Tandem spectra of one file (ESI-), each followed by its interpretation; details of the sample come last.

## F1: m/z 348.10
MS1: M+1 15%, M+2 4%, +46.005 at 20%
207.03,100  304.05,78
[M-H]- of C16H19N3O4S; a weak lead is Ampicillin, CC1(C)SC2C(NC(=O)C(N)c3ccccc3)C(=O)N2C1C(=O)O or something close to it. A better scan would help confirm this. (p = 0.56). Retention 11.7 min. Energy setting: 35.
Ranked candidates for C16H19N3O4S [M-H]-: Ampicillin, CC1(C)SC2C(NC(=O)C(N)c3ccccc3)C(=O)N2C1C(=O)O: 0.56; CC1(C)SC2CN(NC(=O)Cc3ccccc3)C(=O)N2C1C(=O)O: 0.06; Penicillin T, CC1(C)SC2C(NC(=O)Cc3ccc(N)cc3)C(=O)N2C1C(=O)O: 0.06; cephradine, CC1=C(C(=O)O)N2C(=O)C(NC(=O)C(N)C3=CCC=CC3)C2SC1: 0.04; other: 0.28

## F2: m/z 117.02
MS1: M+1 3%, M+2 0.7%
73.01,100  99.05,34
Ion formula probably C4H5O4-. A better scan would help confirm this. Retention 11.8 min. Energy setting: 35.

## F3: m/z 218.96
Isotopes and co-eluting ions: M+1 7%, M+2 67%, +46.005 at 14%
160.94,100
The ion is C8H5Cl2O3-. A better scan would help confirm this. Retention 11.8 min. Energy setting: 35.

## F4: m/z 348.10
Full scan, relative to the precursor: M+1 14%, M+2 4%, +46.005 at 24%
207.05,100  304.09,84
[M-H]- of C16H19N3O4S; a weak lead is Ampicillin, CC1(C)SC2C(NC(=O)C(N)c3ccccc3)C(=O)N2C1C(=O)O or something close to it. A better scan would help confirm this. (p = 0.56). Retention 11.8 min. Energy setting: 35.
Ranked candidates for C16H19N3O4S [M-H]-: Ampicillin, CC1(C)SC2C(NC(=O)C(N)c3ccccc3)C(=O)N2C1C(=O)O: 0.56; CC1(C)SC2CN(NC(=O)Cc3ccccc3)C(=O)N2C1C(=O)O: 0.06; Penicillin T, CC1(C)SC2C(NC(=O)Cc3ccc(N)cc3)C(=O)N2C1C(=O)O: 0.06; cephradine, CC1=C(C(=O)O)N2C(=O)C(NC(=O)C(N)C3=CCC=CC3)C2SC1: 0.04; other: 0.28

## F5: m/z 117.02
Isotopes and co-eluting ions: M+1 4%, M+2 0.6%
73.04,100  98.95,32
Ion formula probably C4H5O4-. A better scan would help confirm this. Retention 11.8 min. Energy setting: 35.

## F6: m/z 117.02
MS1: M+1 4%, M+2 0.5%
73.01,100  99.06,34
Ion formula probably C4H5O4-. A better scan would help confirm this. Retention 11.8 min. Energy setting: 35.

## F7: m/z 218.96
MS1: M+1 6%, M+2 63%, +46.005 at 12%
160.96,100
The ion is C8H5Cl2O3-. Retention 11.8 min. Energy setting: 35.

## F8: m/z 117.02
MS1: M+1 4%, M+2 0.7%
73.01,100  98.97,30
Ion formula probably C4H5O4-. A better scan would help confirm this. Retention 11.8 min. Energy setting: 35.

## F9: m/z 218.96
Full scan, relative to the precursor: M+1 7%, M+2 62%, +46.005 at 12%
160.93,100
The ion is C8H5Cl2O3-. A better scan would help confirm this. Retention 11.8 min. Energy setting: 35.

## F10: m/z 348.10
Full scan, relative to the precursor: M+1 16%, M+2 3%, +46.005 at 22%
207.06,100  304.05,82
[M-H]- of C16H19N3O4S; a weak lead is Ampicillin, CC1(C)SC2C(NC(=O)C(N)c3ccccc3)C(=O)N2C1C(=O)O or something close to it. A better scan would help confirm this. (p = 0.56). Retention 11.8 min. Energy setting: 35.
Ranked candidates for C16H19N3O4S [M-H]-: Ampicillin, CC1(C)SC2C(NC(=O)C(N)c3ccccc3)C(=O)N2C1C(=O)O: 0.56; CC1(C)SC2CN(NC(=O)Cc3ccccc3)C(=O)N2C1C(=O)O: 0.06; Penicillin T, CC1(C)SC2C(NC(=O)Cc3ccc(N)cc3)C(=O)N2C1C(=O)O: 0.06; cephradine, CC1=C(C(=O)O)N2C(=O)C(NC(=O)C(N)C3=CCC=CC3)C2SC1: 0.04; other: 0.28

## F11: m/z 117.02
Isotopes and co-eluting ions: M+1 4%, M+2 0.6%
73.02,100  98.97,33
Ion formula probably C4H5O4-. A better scan would help confirm this. Retention 11.9 min. Energy setting: 35.

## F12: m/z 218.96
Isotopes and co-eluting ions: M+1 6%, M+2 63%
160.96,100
The ion is C8H5Cl2O3-. A better scan would help confirm this. Retention 11.9 min. Energy setting: 35.

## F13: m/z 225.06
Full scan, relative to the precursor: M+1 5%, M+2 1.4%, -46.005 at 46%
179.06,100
Ion formula probably C7H13O8-. (p = 0.68). Retention 11.9 min. Energy setting: 35.

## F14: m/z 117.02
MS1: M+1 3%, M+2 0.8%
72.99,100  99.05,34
Likely formula C4H6O4 ([M-H]-, ion C4H5O4-). (p = 0.76). Retention 11.9 min. Energy setting: 35.

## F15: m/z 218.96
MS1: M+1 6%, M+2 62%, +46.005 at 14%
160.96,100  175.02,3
[M-H]- of C8H6Cl2O3; a weak lead is 2,4-Dichlorophenoxyacetic acid, O=C(O)COc1ccc(Cl)cc1Cl or something close to it. (p = 0.66). Retention 11.9 min. Energy setting: 35.
Ranked candidates for C8H6Cl2O3 [M-H]-: 2,4-Dichlorophenoxyacetic acid, O=C(O)COc1ccc(Cl)cc1Cl: 0.31; other: 0.69

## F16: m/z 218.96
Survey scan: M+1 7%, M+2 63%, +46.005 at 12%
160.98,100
Ion formula probably C8H5Cl2O3-. Retention 11.9 min. Energy setting: 35.

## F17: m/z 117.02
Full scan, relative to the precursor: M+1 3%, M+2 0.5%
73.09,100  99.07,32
The ion is C4H5O4-. A better scan would help confirm this. Retention 11.9 min. Energy setting: 35.

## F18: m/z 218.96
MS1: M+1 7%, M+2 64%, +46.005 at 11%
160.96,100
Ion formula probably C8H5Cl2O3-. Retention 11.9 min. Energy setting: 35.

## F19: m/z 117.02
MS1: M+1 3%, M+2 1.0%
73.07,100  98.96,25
The ion is C4H5O4-. A better scan would help confirm this. Retention 12.0 min. Energy setting: 35.

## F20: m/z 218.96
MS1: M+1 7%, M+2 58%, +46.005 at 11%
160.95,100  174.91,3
Ion formula probably C8H5Cl2O3-. Retention 12.0 min. Energy setting: 35.

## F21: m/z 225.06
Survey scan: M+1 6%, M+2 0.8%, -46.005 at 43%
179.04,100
Ion formula probably C7H13O8-. Another ion of the same compound would help confirm this. Retention 12.0 min. Energy setting: 35.

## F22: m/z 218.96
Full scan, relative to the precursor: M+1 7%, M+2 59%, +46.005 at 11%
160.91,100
The ion is C8H5Cl2O3-. A better scan would help confirm this. Retention 12.0 min. Energy setting: 35.

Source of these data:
Listed for the study as a whole: Jatropha curcas, blank sample
Instrument: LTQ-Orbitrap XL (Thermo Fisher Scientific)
This injection: tissue: fruit; dev stage: stage 4; isolate: KDRI2022_SE15_JC0004
Title: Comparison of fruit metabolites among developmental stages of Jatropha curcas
